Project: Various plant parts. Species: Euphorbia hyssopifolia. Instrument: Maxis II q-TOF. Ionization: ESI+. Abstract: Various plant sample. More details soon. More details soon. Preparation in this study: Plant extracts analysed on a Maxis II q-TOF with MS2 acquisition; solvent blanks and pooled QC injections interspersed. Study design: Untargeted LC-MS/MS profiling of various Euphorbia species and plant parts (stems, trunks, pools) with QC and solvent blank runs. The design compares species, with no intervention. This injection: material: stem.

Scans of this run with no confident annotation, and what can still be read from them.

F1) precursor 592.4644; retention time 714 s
81.070=10 "C6H9+",83.086=58 "C6H11+",85.029=4 "C4H5O2+",97.101=11 "C7H13+",109.099=3,123.117=4,127.040=4,135.118=5 "C10H15+",139.149=19 "C10H19+",140.150=5,145.049=9 "C6H9O4+",147.117=8,149.131=5,161.136=5,163.145=4,180.083=4,189.163=3,201.160=4,203.179=5 "C15H23+",255.210=46 "C19H27+",255.253=3,256.211=8,257.226=3,297.255=6 "C22H33+",311.274=20 "C23H35+",395.365=100 "C29H47+",396.371=30,397.372=4
ID: Tentative composition C35H62NO6+. This scan alone may not settle the call. Confidence 0.51.

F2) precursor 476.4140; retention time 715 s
81.071=69 "C6H9+",93.070=39 "C7H9+",95.086=67 "C7H11+",107.088=75,109.100=100 "C8H13+",119.086=33 "C9H11+",121.102=44,123.118=75,133.102=83 "C10H13+",135.115=59,137.132=72 "C10H17+",147.115=25,149.133=63,161.132=58 "C12H17+",163.150=32 "C12H19+",175.147=60 "C13H19+",177.124=26,177.166=58 "C13H21+",187.146=31 "C14H19+",189.160=28,191.179=31 "C14H23+",201.165=30 "C15H21+",203.180=53 "C15H23+",215.179=28 "C16H23+",407.364=34,425.377=45,439.355=68,441.373=37 "C30H49O2+ (H2O + NH3 lost)"
ID: Tentative composition C30H54NO3+. Confidence 0.57.

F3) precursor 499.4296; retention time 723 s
88.077=36 "C4H10NO+",95.086=3,97.102=3,109.102=19 "C8H13+",133.064=9 "C9H9O+",135.116=5 "C10H15+",137.135=4,145.102=3,149.133=3,161.098=5 "C11H13O+",189.090=25 "C12H13O2+",189.165=6 "C14H21+",190.095=5,191.103=3,207.172=4,219.175=59 "C15H23O+",220.176=9,231.211=3,413.311=6,414.308=3,423.364=8 "C30H47O+ (C2H8N2O lost)",441.374=100 "C30H49O2+ (C2H6N2 lost)",442.382=19,481.358=6,481.374=6,483.370=3,497.370=9,499.427=19 "C32H55N2O2+ (precursor)"
ID: Tentative composition C32H55N2O2+. This ion alone may not settle the call. Confidence 0.60.

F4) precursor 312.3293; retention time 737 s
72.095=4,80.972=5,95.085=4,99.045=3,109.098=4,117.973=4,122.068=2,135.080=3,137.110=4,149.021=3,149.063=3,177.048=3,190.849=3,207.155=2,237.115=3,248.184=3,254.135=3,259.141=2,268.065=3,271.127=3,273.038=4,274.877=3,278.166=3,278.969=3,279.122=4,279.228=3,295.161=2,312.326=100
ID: Tentative composition C20H42NO+. This scan alone may not settle the call.

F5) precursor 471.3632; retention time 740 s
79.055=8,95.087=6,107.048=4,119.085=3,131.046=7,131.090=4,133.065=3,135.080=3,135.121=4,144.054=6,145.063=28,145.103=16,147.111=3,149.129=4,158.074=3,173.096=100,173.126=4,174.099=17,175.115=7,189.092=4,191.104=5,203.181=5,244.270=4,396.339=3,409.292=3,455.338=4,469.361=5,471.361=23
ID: By mass alone: 95.087 C7H11+, 79.055 C6H7+. No confident formula. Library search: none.

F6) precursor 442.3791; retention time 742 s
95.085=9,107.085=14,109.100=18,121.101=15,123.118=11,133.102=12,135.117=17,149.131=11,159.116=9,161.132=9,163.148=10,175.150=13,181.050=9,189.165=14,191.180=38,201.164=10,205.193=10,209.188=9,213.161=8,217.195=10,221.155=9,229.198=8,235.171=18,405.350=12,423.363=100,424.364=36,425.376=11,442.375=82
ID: Candidate ion formulas, none certain: C28H48N3O+ (score 0.22, explains 91%). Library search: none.

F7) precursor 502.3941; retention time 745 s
81.069=3,88.077=100 "C4H10NO+",89.080=5,107.050=4 "C7H7O+",107.089=5,109.100=8 "C8H13+",147.117=4,177.127=13 "C12H17O+",191.179=3,195.139=4,203.179=63 "C15H23+",204.181=9,219.176=13 "C15H23O+",241.106=11,242.109=4,397.308=24 "C27H41O2+",398.309=6,413.300=2,423.360=14 "C30H47O+ (CH5NO3 lost)",424.368=4,425.376=4,437.303=3,441.374=16 "C30H49O2+ (CH3NO2 lost)",442.371=4,457.289=7,484.375=6 "C31H50NO3+ (H2O lost)",485.382=3,502.390=2 "C31H52NO4+ (precursor)"
ID: Tentative composition C31H52NO4+. Confidence 0.79.

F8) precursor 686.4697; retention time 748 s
107.050=3,149.061=3,177.056=3,205.121=3,219.174=9 "C15H23O+",279.123=33 "C15H19O5+",280.127=6,335.184=11 "C19H27O5+",445.185=100 "C24H29O8+",446.188=26,447.197=4,501.247=55 "C28H37O8+",502.251=12,557.310=21 "C32H45O8+",558.312=7,686.461=35 "C40H64NO8+ (precursor)"
ID: Tentative composition C40H64NO8+. This scan alone may not settle the call. Confidence 0.70.
Structure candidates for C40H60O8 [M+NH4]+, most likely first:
  CC(C)(C)c1cc(CCC(=O)OCC2(COC(=O)CCc3cc(C(C)(C)C)c(O)c(C(C)(C)C)c3)COCOC2)cc(C(C)(C)C)c1O (in silico) (0.11)
  other (0.89)
